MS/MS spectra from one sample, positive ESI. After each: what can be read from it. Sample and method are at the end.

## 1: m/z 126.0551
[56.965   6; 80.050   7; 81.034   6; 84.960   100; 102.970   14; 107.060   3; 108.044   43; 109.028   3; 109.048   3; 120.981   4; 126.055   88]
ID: Likely formula C6H7NO2 ([M+H]+, ion C6H8NO2+). RT = 211 s

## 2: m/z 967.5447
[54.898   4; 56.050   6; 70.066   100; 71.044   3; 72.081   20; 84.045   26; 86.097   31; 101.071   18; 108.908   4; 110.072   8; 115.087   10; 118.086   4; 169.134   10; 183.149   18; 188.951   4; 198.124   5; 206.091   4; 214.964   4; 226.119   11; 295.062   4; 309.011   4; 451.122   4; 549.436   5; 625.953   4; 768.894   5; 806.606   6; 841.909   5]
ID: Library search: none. No formula scored well. Fragments with one fitting formula: 169.134 C9H17N2O+, 115.087 C5H11N2O+, 110.072 C5H8N3+, 101.071 C4H9N2O+, 86.097 C5H12N+, 84.045 C4H6NO+, 72.081 C4H10N+, 70.066 C4H8N+, 56.050 C3H6N+. RT = 235 s

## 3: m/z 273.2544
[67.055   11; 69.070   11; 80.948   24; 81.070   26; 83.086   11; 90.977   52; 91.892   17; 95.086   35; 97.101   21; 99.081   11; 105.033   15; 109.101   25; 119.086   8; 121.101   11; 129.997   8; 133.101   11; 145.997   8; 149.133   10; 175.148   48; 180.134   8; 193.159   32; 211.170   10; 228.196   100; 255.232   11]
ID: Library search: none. No formula scored well. Neutral losses: C2H7N to 228.196. Fragments with one fitting formula: 109.101 C8H13+, 99.081 C6H11O+, 97.101 C7H13+, 95.086 C7H11+, 83.086 C6H11+, 81.070 C6H9+, 69.070 C5H9+, 67.055 C5H7+. RT = 239 s

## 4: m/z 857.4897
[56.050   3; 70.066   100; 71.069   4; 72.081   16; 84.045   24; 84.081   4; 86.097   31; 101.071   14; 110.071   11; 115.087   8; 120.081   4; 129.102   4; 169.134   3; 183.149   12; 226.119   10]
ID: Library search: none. No formula scored well. Fragments with one fitting formula: 115.087 C5H11N2O+, 110.071 C5H8N3+, 101.071 C4H9N2O+, 86.097 C5H12N+, 84.045 C4H6NO+, 72.081 C4H10N+, 70.066 C4H8N+. RT = 243 s

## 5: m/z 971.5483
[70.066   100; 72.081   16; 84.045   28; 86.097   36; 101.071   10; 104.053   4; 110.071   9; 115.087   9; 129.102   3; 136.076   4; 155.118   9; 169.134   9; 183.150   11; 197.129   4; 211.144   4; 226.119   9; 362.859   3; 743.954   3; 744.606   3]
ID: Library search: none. No formula scored well. Fragments with one fitting formula: 169.134 C9H17N2O+, 155.118 C8H15N2O+, 115.087 C5H11N2O+, 110.071 C5H8N3+, 101.071 C4H9N2O+, 86.097 C5H12N+, 84.045 C4H6NO+, 72.081 C4H10N+, 70.066 C4H8N+. RT = 244 s

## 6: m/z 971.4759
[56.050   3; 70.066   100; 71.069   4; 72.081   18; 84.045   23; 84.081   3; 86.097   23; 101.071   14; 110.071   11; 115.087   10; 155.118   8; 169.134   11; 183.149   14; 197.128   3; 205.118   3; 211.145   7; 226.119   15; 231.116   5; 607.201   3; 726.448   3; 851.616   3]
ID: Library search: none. No formula scored well. Fragments with one fitting formula: 169.134 C9H17N2O+, 155.118 C8H15N2O+, 115.087 C5H11N2O+, 110.071 C5H8N3+, 101.071 C4H9N2O+, 86.097 C5H12N+, 84.045 C4H6NO+, 72.081 C4H10N+, 70.066 C4H8N+. RT = 246 s

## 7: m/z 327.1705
[50.046   4; 56.021   5; 60.936   5; 80.948   6; 86.038   5; 95.086   6 = C7H11+; 98.984   7; 106.019   6; 106.065   52 = C7H8N+; 109.101   6 = C8H13+; 132.045   28 = C8H6NO+; 164.071   100 = C9H10NO2+; 165.074   13; 167.219   6; 176.107   17 = C11H14NO+; 180.190   6; 199.970   6; 213.085   6; 236.878   7; 241.837   5; 262.845   6; 327.172   7 = C19H23N2O3+ precursor]
ID: Best ion formula, uncertain: C19H23N2O3+. A better scan would help confirm this. (p = 0.73). RT = 255 s

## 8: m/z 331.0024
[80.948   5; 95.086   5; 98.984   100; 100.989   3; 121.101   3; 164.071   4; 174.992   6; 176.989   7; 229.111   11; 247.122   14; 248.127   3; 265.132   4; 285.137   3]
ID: Reads as inorganic or metal-containing ion. A better scan would help confirm this. (p = 0.78). RT = 266 s

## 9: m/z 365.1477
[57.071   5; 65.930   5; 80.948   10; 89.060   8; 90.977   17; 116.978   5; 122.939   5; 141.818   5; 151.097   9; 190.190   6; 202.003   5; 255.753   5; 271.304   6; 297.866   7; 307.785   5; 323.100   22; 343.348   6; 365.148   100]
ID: The ion is C19H22N2NaO4+. Another ion of the same compound would help confirm this. RT = 281 s

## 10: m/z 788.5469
[51.929   4; 57.071   5 = C4H9+; 67.055   9 = C5H7+; 68.919   3; 71.086   6 = C5H11+; 81.070   13 = C6H9+; 85.101   4 = C6H13+; 86.097   10 = C5H12N+; 91.891   5; 95.086   15 = C7H11+; 97.101   7 = C7H13+; 109.101   7 = C8H13+; 142.819   4; 184.073   100 = C5H15NO4P+; 185.077   11; 343.346   5; 366.686   5; 390.122   4; 448.509   5; 489.438   5; 501.273   6; 741.045   5]
ID: Likely the lipid PS 36:2 (C42H78NO10P, [M+H]+). (p = 0.82). RT = 290 s

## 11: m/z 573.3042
[57.070   9 = C4H9+; 71.086   8 = C5H11+; 90.977   11; 123.117   9 = C9H15+; 125.871   7; 177.209   8; 190.923   7; 236.098   8; 299.333   8; 313.274   100 = C19H37O3+; 314.278   30; 338.298   8; 387.291   9; 393.162   7]
ID: Likely the lipid LPI 16:0 (C25H49O12P, [M+H]+). A better scan would help confirm this. (p = 0.71). RT = 293 s

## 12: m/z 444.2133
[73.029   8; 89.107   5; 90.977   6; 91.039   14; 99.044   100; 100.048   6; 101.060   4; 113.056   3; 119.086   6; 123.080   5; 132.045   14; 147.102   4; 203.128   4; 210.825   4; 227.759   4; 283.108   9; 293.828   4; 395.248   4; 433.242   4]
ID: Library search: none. Candidate ion formulas, none certain: C23H30N3O6+ (69% of fragment height). Top candidate: [M+H]+ of C23H29N3O6. Assuming C23H30N3O6+: assigned ions: 283.108 C16H15N2O3+, 203.128 C10H19O4+, 147.102 C7H15O3+, 132.045 C8H6NO+, 123.080 C8H11O+, 119.086 C9H11+, 101.060 C5H9O2+, 99.044 C5H7O2+, 91.039 C3H7O3+, 89.107 C4H13N2+, 73.029 C3H5O2+. RT = 298 s

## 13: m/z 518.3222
[57.034   4 = C3H5O+; 57.070   5 = C4H9+; 69.070   4 = C5H9+; 71.086   6 = C5H11+; 81.070   7 = C6H9+; 85.101   3; 86.097   42 = C5H12N+; 95.086   6 = C7H11+; 97.101   3; 104.107   8 = C5H14NO+; 109.101   3; 146.982   100 = C2H5NaO4P+; 147.985   4; 184.074   16; 197.239   3; 277.221   4; 313.274   41 = C19H37O3+; 314.278   13; 335.254   5; 414.857   3; 459.248   25 = C21H41NaO7P+; 460.253   7; 470.349   3; 518.319   8 = C24H50NNaO7P+ precursor]
ID: Likely the lipid LPC 16:0 (C24H50NO7P, [M+Na]+). (p = 0.70). RT = 299 s

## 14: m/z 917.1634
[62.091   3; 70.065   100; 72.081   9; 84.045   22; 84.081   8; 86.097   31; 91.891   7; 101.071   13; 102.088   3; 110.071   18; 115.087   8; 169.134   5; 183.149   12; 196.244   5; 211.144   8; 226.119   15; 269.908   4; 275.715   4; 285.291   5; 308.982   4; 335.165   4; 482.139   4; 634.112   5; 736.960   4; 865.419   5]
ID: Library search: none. No formula scored well. Fragments with one fitting formula: 115.087 C5H11N2O+, 110.071 C5H8N3+, 101.071 C4H9N2O+, 86.097 C5H12N+, 84.081 C5H10N+, 84.045 C4H6NO+, 72.081 C4H10N+, 70.065 C4H8N+. RT = 300 s

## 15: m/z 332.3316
[57.989   5; 58.066   45 = C3H8N+; 66.937   5; 68.990   6; 80.948   6; 91.054   89 = C7H7+; 107.043   7; 115.125   7; 177.960   7; 211.874   6; 240.269   39 = C16H34N+; 270.732   6; 274.989   7; 311.724   6; 332.332   100 = C23H42N+ precursor]
ID: The ion is C23H42N+. Class: Benzene and substituted derivatives. A better scan would help confirm this. (p = 0.98). RT = 323 s

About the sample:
Organism: Homo sapiens
Acquired on: Q Exactive
Material: human milk
Keywords: Human milk, Breastmilk
Accession: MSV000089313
